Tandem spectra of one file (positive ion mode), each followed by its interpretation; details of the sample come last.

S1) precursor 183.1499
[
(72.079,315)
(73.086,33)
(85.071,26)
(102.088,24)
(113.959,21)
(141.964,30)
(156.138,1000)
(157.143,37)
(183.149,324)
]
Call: Ion C10H19N2O+, likely [M+H]+ of C10H18N2O; structure open. A better scan would help confirm this. Estimated probability 0.92. Retention 1.8 min.
Peak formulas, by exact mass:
  m/z 72.079 C4H10N+
  m/z 156.138 C9H18NO+ loss of HCN
  m/z 183.149 C10H19N2O+ (precursor)
Chance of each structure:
  N-(1-cyano-2-methylpropyl)-3-methylbutanamide, CC(C)CC(=O)NC(C#N)C(C)C as [M+H]+ 0.07
  Valrocemide, CCCC(CCC)C(=O)NCC(N)=O as [M+H-H2O]+ 0.04
  N-(1-cyano-2-methylpropyl)-2,2-dimethylpropanamide, CC(C)C(C#N)NC(=O)C(C)(C)C as [M+H]+ 0.03
  not listed 0.86

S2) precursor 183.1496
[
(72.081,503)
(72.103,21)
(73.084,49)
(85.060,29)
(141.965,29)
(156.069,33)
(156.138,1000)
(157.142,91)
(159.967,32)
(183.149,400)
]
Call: Ion C10H19N2O+, likely [M+H]+ of C10H18N2O; structure open. A better scan would help confirm this. Estimated probability 0.92. Retention 1.9 min.
Peak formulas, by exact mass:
  m/z 72.081 C4H10N+
  m/z 156.138 C9H18NO+ loss of HCN
  m/z 183.149 C10H19N2O+ (precursor)
Chance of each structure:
  N-(1-cyano-2-methylpropyl)-3-methylbutanamide, CC(C)CC(=O)NC(C#N)C(C)C as [M+H]+ 0.07
  Valrocemide, CCCC(CCC)C(=O)NCC(N)=O as [M+H-H2O]+ 0.04
  N-(1-cyano-2-methylpropyl)-2,2-dimethylpropanamide, CC(C)C(C#N)NC(=O)C(C)(C)C as [M+H]+ 0.03
  not listed 0.86

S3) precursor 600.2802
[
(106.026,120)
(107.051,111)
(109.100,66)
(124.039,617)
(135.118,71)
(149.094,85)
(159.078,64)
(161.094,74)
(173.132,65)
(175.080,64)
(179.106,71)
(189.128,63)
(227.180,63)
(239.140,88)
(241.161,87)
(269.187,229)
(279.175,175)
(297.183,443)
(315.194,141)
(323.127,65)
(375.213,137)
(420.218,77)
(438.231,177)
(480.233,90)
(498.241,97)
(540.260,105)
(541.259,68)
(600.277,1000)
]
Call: Tentative composition C32H42NO10+. Estimated probability 0.63. Retention 1.9 min.
Peak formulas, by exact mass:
  m/z 109.100 C8H13+
  m/z 124.039 C6H6NO2+
  m/z 135.118 C10H15+
  m/z 149.094 C10H13O+
  m/z 173.132 C13H17+
  m/z 179.106 C11H15O2+
  m/z 189.128 C13H17O+
  m/z 227.180 C17H23+
  m/z 269.187 C19H25O+
  m/z 279.175 C20H23O+
  m/z 297.183 C20H25O2+
  m/z 315.194 C20H27O3+
  m/z 323.127 C20H19O4+
  m/z 420.218 C26H30NO4+
  m/z 480.233 C28H34NO6+
  m/z 540.260 C30H38NO8+ loss of C2H4O2
  m/z 600.277 C32H42NO10+ (precursor)

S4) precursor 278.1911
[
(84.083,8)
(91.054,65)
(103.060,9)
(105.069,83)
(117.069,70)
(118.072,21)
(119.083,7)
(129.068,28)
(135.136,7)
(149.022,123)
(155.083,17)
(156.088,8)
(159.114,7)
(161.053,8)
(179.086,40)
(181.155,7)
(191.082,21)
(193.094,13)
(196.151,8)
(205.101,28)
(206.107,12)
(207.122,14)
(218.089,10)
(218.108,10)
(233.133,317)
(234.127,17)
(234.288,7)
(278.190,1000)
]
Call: Tentative composition C20H24N+. A better scan would help confirm this. Estimated probability 0.78. Retention 1.9 min.
Peak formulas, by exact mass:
  m/z 91.054 C7H7+
  m/z 105.069 C8H9+
  m/z 117.069 C9H9+
  m/z 179.086 C14H11+ loss of C6H13N
  m/z 205.101 C16H13+ loss of C4H11N
  m/z 233.133 C18H17+ loss of C2H7N
  m/z 234.127 C17H16N+ loss of C3H8
  m/z 278.190 C20H24N+ (precursor)

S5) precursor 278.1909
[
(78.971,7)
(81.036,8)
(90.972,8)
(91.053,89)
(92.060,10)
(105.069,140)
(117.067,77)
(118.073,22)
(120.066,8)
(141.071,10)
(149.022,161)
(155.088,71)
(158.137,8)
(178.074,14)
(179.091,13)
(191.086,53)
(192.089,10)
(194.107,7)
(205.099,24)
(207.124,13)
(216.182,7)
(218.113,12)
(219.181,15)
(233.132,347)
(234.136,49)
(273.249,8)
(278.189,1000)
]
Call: Tentative composition C20H24N+. A better scan would help confirm this. Estimated probability 0.78. Retention 2.0 min.
Peak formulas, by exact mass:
  m/z 91.053 C7H7+
  m/z 105.069 C8H9+
  m/z 191.086 C15H11+ loss of C5H13N
  m/z 205.099 C16H13+ loss of C4H11N
  m/z 233.132 C18H17+ loss of C2H7N
  m/z 278.189 C20H24N+ (precursor)

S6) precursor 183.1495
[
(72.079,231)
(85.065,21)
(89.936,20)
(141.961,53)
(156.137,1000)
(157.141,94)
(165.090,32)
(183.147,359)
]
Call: Ion C10H19N2O+, likely [M+H]+ of C10H18N2O; structure open. A better scan would help confirm this. Estimated probability 0.92. Retention 2.1 min.
Peak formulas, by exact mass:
  m/z 72.079 C4H10N+
  m/z 156.137 C9H18NO+ loss of HCN
  m/z 183.147 C10H19N2O+ (precursor)
Chance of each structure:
  N-(1-cyano-2-methylpropyl)-3-methylbutanamide, CC(C)CC(=O)NC(C#N)C(C)C as [M+H]+ 0.07
  Valrocemide, CCCC(CCC)C(=O)NCC(N)=O as [M+H-H2O]+ 0.04
  N-(1-cyano-2-methylpropyl)-2,2-dimethylpropanamide, CC(C)C(C#N)NC(=O)C(C)(C)C as [M+H]+ 0.03
  not listed 0.86

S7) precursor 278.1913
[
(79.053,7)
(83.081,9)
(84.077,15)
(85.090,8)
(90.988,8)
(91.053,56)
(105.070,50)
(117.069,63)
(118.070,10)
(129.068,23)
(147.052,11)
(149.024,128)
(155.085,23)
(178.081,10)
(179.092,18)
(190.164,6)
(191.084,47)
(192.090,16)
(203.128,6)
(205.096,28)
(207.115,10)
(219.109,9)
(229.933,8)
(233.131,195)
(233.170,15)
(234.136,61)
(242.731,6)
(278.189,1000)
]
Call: Tentative composition C20H24N+. A better scan would help confirm this. Estimated probability 0.78. Retention 2.2 min.
Peak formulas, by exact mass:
  m/z 91.053 C7H7+
  m/z 105.070 C8H9+
  m/z 117.069 C9H9+
  m/z 155.085 C12H11+
  m/z 191.084 C15H11+ loss of C5H13N
  m/z 207.115 C16H15+ loss of C4H9N
  m/z 233.131 C18H17+ loss of C2H7N
  m/z 278.189 C20H24N+ (precursor)

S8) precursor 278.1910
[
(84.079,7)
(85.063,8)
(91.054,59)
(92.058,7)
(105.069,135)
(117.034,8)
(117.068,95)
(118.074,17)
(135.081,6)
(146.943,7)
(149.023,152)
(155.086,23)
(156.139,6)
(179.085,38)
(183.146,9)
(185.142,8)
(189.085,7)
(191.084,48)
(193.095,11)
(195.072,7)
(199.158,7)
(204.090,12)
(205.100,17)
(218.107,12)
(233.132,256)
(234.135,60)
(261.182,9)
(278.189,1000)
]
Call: Tentative composition C20H24N+. A better scan would help confirm this. Estimated probability 0.78. Retention 2.2 min.
Peak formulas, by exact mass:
  m/z 91.054 C7H7+
  m/z 105.069 C8H9+
  m/z 117.068 C9H9+
  m/z 155.086 C12H11+
  m/z 179.085 C14H11+ loss of C6H13N
  m/z 191.084 C15H11+ loss of C5H13N
  m/z 205.100 C16H13+ loss of C4H11N
  m/z 233.132 C18H17+ loss of C2H7N
  m/z 278.189 C20H24N+ (precursor)

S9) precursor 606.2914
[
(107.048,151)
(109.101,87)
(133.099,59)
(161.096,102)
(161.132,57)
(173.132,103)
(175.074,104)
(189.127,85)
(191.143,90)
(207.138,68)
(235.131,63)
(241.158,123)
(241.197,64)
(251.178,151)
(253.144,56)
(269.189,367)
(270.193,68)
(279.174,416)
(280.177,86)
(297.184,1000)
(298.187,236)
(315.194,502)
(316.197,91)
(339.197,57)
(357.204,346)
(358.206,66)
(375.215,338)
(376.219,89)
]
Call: Formula candidates: C31H44NO11+, score 0.15. Retention 2.3 min.

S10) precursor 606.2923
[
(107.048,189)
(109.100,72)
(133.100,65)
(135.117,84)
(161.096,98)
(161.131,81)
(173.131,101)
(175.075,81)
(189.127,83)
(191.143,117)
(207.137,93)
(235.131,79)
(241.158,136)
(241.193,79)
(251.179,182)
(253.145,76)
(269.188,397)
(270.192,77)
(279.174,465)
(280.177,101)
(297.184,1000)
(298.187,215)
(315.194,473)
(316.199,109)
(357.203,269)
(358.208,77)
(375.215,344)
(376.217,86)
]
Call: Small ions: 135.117 C10H15+. Formula candidates: C31H44NO11+, score 0.11. Retention 2.3 min.

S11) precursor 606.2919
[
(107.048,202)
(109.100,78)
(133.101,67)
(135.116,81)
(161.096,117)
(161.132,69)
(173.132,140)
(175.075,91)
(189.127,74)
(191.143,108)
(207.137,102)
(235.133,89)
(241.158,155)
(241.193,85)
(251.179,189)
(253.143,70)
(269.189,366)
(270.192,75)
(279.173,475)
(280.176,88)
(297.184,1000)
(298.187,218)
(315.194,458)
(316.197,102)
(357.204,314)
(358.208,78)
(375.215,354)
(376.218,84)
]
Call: Formula candidates: C31H44NO11+, score 0.13. Retention 2.3 min.

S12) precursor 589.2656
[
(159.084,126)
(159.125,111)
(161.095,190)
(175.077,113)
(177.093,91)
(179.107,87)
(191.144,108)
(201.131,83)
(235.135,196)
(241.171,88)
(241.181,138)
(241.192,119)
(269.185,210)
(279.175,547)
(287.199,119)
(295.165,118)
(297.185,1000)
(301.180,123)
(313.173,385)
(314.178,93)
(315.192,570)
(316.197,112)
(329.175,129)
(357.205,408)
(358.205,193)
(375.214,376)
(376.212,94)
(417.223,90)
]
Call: Tentative composition C31H41O11+. A better scan would help confirm this. Estimated probability 0.72. Retention 2.3 min.
Peak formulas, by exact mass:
  m/z 161.095 C11H13O+
  m/z 175.077 C11H11O2+
  m/z 179.107 C11H15O2+
  m/z 191.144 C13H19O+
  m/z 235.135 C14H19O3+
  m/z 241.181 C14H25O3+
  m/z 241.192 C18H25+
  m/z 279.175 C20H23O+
  m/z 287.199 C19H27O2+
  m/z 295.165 C20H23O2+
  m/z 297.185 C20H25O2+
  m/z 301.180 C19H25O3+
  m/z 315.192 C20H27O3+
  m/z 329.175 C20H25O4+
  m/z 357.205 C22H29O4+
  m/z 417.223 C24H33O6+

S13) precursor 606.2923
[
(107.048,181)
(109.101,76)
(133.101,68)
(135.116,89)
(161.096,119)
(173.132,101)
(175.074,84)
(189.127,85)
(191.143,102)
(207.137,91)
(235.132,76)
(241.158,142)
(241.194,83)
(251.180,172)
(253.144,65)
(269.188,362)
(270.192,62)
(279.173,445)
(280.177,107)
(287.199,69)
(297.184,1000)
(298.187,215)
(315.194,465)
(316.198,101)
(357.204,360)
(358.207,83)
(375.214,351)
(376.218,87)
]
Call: Formula candidates: C31H44NO11+, score 0.13. Retention 2.3 min.

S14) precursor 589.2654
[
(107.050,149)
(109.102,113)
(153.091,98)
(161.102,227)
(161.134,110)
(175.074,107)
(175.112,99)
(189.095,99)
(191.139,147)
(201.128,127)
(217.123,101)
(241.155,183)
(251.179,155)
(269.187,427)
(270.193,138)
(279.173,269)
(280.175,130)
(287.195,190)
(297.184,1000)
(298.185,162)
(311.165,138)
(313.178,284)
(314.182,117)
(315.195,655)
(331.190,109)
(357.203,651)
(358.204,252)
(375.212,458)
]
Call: Tentative composition C31H41O11+. Estimated probability 0.73. Retention 2.3 min.
Peak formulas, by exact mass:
  m/z 107.050 C7H7O+
  m/z 109.102 C8H13+
  m/z 153.091 C9H13O2+
  m/z 161.134 C12H17+
  m/z 175.074 C11H11O2+
  m/z 175.112 C12H15O+
  m/z 201.128 C14H17O+
  m/z 217.123 C14H17O2+
  m/z 251.179 C19H23+
  m/z 269.187 C19H25O+
  m/z 279.173 C20H23O+
  m/z 297.184 C20H25O2+
  m/z 311.165 C20H23O3+
  m/z 313.178 C20H25O3+
  m/z 315.195 C20H27O3+
  m/z 331.190 C20H27O4+
  m/z 357.203 C22H29O4+

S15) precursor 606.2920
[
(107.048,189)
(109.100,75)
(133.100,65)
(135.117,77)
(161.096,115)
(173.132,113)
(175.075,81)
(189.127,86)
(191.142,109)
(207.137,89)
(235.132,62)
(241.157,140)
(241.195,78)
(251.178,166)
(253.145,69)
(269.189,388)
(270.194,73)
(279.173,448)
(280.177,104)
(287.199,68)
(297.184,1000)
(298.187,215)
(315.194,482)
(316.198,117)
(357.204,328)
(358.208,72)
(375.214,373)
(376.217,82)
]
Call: Formula candidates: C31H44NO11+, score 0.14. Retention 2.4 min.

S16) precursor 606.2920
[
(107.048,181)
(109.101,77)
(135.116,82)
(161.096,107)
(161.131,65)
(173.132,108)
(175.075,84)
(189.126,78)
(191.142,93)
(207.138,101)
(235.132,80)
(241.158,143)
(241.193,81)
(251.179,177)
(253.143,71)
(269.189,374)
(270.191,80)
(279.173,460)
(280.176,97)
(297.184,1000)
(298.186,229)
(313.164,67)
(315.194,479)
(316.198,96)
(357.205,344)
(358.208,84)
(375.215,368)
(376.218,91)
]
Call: Formula candidates: C31H44NO11+, score 0.14. Retention 2.4 min.

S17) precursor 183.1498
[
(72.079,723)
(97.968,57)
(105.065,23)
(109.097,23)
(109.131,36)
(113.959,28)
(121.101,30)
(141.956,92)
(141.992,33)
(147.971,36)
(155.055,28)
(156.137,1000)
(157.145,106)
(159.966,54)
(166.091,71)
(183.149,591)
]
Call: Ion C10H19N2O+, likely [M+H]+ of C10H18N2O; structure open. A better scan would help confirm this. Estimated probability 0.91. Retention 2.4 min.
Peak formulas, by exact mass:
  m/z 72.079 C4H10N+
  m/z 156.137 C9H18NO+ loss of HCN
  m/z 183.149 C10H19N2O+ (precursor)
Chance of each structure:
  N-(1-cyano-2-methylpropyl)-3-methylbutanamide, CC(C)CC(=O)NC(C#N)C(C)C as [M+H]+ 0.07
  Valrocemide, CCCC(CCC)C(=O)NCC(N)=O as [M+H-H2O]+ 0.04
  N-(1-cyano-2-methylpropyl)-2,2-dimethylpropanamide, CC(C)C(C#N)NC(=O)C(C)(C)C as [M+H]+ 0.03
  not listed 0.86

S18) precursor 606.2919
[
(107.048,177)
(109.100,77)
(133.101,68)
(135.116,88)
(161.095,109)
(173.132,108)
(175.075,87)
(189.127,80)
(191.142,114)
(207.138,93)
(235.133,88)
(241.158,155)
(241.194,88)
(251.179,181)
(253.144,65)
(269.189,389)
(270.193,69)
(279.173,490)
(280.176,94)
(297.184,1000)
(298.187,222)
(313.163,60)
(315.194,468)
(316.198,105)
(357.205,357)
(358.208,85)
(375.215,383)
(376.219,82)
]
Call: Formula candidates: C31H44NO11+, score 0.13. Retention 2.4 min.

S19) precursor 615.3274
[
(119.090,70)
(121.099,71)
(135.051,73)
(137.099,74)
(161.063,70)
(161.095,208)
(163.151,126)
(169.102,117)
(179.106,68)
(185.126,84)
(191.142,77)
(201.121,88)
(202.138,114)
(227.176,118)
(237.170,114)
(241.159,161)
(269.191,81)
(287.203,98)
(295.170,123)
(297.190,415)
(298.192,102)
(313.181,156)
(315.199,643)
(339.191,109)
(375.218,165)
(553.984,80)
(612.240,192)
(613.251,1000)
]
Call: Ion formula C33H47N2O9+; adduct and structure open. This ion alone may not settle the call. Estimated probability 0.97. Retention 2.5 min.
Peak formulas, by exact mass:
  m/z 121.099 C4H13N2O2+
  m/z 161.095 C11H13O+
  m/z 169.102 C13H13+
  m/z 179.106 C11H15O2+
  m/z 185.126 C9H17N2O2+
  m/z 191.142 C13H19O+
  m/z 201.121 C9H17N2O3+
  m/z 227.176 C12H23N2O2+
  m/z 237.170 C11H25O5+
  m/z 241.159 C17H21O+
  m/z 269.191 C19H25O+
  m/z 287.203 C19H27O2+
  m/z 295.170 C20H23O2+
  m/z 297.190 C13H29O7+
  m/z 339.191 C17H27N2O5+
  m/z 375.218 C22H31O5+

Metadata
Organism or sample type: Euphorbia weberbaueri
Mass spectrometer: Maxis II q-TOF
Preparation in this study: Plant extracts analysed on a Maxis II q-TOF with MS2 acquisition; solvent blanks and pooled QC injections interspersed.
Data set: Various plant parts
